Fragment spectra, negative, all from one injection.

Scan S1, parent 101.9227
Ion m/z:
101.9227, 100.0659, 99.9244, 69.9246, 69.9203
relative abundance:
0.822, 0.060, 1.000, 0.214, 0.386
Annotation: Reads as inorganic or metal-containing ion. This scan alone may not settle the call. (p = 0.78) The spectrum may be mixed. Retention 21.6 min. Collision energy 21.5.

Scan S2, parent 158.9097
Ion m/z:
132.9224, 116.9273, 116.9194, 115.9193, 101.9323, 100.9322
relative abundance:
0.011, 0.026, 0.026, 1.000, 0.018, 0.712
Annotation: Reads as inorganic or metal-containing ion. (p = 0.80) The spectrum may be mixed. Retention 21.6 min. Collision energy 21.5.

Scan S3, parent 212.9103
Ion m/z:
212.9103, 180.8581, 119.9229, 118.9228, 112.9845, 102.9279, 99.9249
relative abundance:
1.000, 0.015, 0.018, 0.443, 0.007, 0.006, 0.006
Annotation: Reads as inorganic or metal-containing ion. (p = 0.80). Retention 21.6 min. Collision energy 21.5.

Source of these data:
Organism or sample type: Solanum lycopersicum
Mass spectrometer: Thermo Q Exactive Plus Orbitrap
Treatment: control (no waterlogging)
Extract: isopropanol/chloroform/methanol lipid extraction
Material: roots
Method: C30 reversed phase, negative mode
Strain: Moneymaker
Sample metadata: chromatography: Reversed phase; Thermo Accucore C30 (150 x 2.1mm,2.6um)
Title: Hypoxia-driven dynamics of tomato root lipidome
